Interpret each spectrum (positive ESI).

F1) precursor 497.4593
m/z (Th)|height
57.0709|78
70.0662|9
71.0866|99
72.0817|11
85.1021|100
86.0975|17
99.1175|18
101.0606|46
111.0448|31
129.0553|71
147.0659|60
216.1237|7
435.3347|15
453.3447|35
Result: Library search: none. No formula scored well. Fragments with one fitting formula: 129.0553 C6H9O3+, 111.0448 C6H7O2+, 101.0606 C5H9O2+, 99.1175 C7H15+, 86.0975 C5H12N+, 85.1021 C6H13+, 72.0817 C4H10N+, 71.0866 C5H11+. Retention time: 174 s.

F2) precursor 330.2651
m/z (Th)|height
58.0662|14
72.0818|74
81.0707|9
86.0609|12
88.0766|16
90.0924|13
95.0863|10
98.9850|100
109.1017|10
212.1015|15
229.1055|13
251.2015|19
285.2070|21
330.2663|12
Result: Tentative composition C18H36NO4+. Retention time: 205 s.
Peaks: 58.0662 C3H8N+; 72.0818 C4H10N+; 81.0707 C6H9+; 86.0609 C4H8NO+; 88.0766 C4H10NO+; 90.0924 C4H12NO+; 95.0863 C7H11+; 109.1017 C8H13+; 251.2015 C16H27O2+; 285.2070 C16H29O4+; 330.2663 precursor

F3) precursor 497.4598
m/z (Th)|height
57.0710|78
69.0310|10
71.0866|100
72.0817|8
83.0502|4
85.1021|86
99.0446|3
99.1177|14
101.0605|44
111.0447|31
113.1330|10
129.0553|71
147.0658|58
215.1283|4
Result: Composition C31H61O4+; not identified further. A better scan would help confirm this. Retention time: 197 s.
Peaks: 57.0710 C4H9+; 71.0866 C5H11+; 85.1021 C6H13+; 99.1177 C7H15+; 101.0605 C5H9O2+; 111.0447 C6H7O2+; 113.1330 C8H17+; 129.0553 C6H9O3+; 147.0658 C6H11O4+

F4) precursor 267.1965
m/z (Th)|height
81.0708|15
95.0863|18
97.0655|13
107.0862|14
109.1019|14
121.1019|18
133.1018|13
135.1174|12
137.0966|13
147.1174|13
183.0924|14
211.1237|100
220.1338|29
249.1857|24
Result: Likely formula C16H26O3 ([M+H]+, ion C16H27O3+). Retention time: 210 s.
Peaks: 81.0708 C6H9+; 95.0863 C7H11+; 97.0655 C6H9O+; 107.0862 C8H11+; 109.1019 C8H13+; 121.1019 C9H13+; 133.1018 C10H13+; 135.1174 C10H15+; 137.0966 C9H13O+; 147.1174 C11H15+; 249.1857 C16H25O2+

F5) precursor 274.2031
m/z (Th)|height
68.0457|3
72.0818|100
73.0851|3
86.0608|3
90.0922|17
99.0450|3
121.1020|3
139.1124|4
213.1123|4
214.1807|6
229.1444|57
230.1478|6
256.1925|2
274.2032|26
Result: Tentative composition C14H28NO4+. Retention time: 176 s.
Peaks: 72.0818 C4H10N+; 90.0922 C4H12NO+; 214.1807 C12H24NO2+; 229.1444 C12H21O4+; 274.2032 precursor

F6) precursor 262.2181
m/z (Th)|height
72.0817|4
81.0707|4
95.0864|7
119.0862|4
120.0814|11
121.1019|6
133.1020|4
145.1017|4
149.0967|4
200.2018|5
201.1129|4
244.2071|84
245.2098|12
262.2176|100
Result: Tentative composition C17H28NO+. A better scan would help confirm this. Retention time: 196 s.
Peaks: 72.0817 C4H10N+; 81.0707 C6H9+; 95.0864 C7H11+; 119.0862 C9H11+; 120.0814 C8H10N+; 121.1019 C9H13+; 133.1020 C10H13+; 145.1017 C11H13+; 149.0967 C10H13O+; 244.2071 C17H26N+; 262.2176 precursor

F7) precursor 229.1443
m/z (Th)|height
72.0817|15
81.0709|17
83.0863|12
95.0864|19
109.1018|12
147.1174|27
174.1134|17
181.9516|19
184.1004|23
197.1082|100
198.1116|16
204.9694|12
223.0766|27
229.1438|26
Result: Tentative composition C12H21O4+. The call may need more than this one scan. Retention time: 207 s.

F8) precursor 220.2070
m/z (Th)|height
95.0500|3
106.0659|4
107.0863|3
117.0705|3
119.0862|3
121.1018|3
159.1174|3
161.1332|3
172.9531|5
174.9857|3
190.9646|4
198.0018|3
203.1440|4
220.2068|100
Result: Tentative composition C15H26N+. Retention time: 212 s.

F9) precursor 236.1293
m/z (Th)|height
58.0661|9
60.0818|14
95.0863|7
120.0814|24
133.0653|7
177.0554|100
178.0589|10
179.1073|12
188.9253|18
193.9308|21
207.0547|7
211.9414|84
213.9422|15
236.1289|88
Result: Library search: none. No formula scored well. Losses from the precursor: C3H9N to 177.0554. Fragments with one fitting formula: 120.0814 C8H10N+, 95.0863 C7H11+. Retention time: 148 s.

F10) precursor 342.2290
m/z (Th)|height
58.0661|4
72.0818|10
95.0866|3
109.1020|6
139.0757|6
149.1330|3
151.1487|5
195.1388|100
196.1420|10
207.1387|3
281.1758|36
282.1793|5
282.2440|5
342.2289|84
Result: Tentative composition C18H32NO5+. A better scan would help confirm this. Retention time: 202 s.
Peaks: 72.0818 C4H10N+; 109.1020 C8H13+; 139.0757 C8H11O2+; 151.1487 C11H19+; 195.1388 C12H19O2+; 281.1758 C16H25O4+; 342.2289 precursor

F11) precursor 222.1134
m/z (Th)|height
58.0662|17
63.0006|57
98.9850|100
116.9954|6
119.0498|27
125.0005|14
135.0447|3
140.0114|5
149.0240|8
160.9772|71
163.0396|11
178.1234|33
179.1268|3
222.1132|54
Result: Tentative composition C12H16NO3+. Much of the strong signal is not assigned to this ion. Retention time: 215 s.

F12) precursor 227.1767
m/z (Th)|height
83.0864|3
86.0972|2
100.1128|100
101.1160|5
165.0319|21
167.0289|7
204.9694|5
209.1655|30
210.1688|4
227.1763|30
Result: [M+H]+ of C12H22N2O2; best candidate, uncertain: 1,8-diazacyclotetradecane-2,7-dione, O=C1CCCCC(=O)NCCCCCCN1. Retention time: 148 s.
Peaks: 100.1128 C6H14N+; 209.1655 C12H21N2O+; 227.1763 precursor
Ranked candidates for C12H22N2O2 [M+H]+: 1,8-diazacyclotetradecane-2,7-dione, O=C1CCCCC(=O)NCCCCCCN1 0.62; none of these 0.38

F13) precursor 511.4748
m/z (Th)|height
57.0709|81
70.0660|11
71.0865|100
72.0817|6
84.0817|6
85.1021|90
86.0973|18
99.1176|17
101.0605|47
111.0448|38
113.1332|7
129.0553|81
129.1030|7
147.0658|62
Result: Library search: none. No formula scored well. Fragments with one fitting formula: 129.1030 C6H13N2O+, 129.0553 C6H9O3+, 113.1332 C8H17+, 111.0448 C6H7O2+, 101.0605 C5H9O2+, 99.1176 C7H15+, 86.0973 C5H12N+, 85.1021 C6H13+, 84.0817 C5H10N+, 72.0817 C4H10N+, 71.0865 C5H11+, 70.0660 C4H8N+. Retention time: 170 s.

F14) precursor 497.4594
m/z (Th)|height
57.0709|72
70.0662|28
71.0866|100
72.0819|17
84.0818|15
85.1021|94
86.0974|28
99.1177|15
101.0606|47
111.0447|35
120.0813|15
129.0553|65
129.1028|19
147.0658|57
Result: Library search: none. No formula scored well. Fragments with one fitting formula: 129.1028 C6H13N2O+, 129.0553 C6H9O3+, 120.0813 C8H10N+, 111.0447 C6H7O2+, 101.0606 C5H9O2+, 99.1177 C7H15+, 86.0974 C5H12N+, 85.1021 C6H13+, 84.0818 C5H10N+, 71.0866 C5H11+, 70.0662 C4H8N+. Retention time: 158 s.

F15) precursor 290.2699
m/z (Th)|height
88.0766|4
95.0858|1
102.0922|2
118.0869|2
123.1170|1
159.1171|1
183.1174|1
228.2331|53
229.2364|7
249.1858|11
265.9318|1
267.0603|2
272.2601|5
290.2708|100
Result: Likely formula C16H35NO3 ([M+H]+, ion C16H36NO3+). Retention time: 208 s.
Peaks: 88.0766 C4H10NO+; 102.0922 C5H12NO+; 118.0869 C5H12NO2+; 228.2331 C14H30NO+; 272.2601 C16H34NO2+; 290.2708 precursor
Ranked candidates for C16H35NO3 [M+H]+: N,N-bis(2-hydroxyethyl)dodecan-1-amine oxide, CCCCCCCCCCCC[N+]([O-])(CCO)CCO 0.23; 2-[decyl-[2-(2-hydroxyethoxy)ethyl]amino]ethanol, CCCCCCCCCCN(CCO)CCOCCO 0.21; 1-[bis(2-hydroxyethyl)amino]dodecan-2-ol, CCCCCCCCCCC(O)CN(CCO)CCO 0.05; none of these 0.51

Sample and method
Organism: Mus musculus
MS platform: Q Exactive Plus
Study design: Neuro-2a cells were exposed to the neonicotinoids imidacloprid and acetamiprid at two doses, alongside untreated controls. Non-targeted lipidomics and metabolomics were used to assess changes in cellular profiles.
Dose: 0
Strain: Neuro-2a
Material: cells
Treatment: untreated control
Project: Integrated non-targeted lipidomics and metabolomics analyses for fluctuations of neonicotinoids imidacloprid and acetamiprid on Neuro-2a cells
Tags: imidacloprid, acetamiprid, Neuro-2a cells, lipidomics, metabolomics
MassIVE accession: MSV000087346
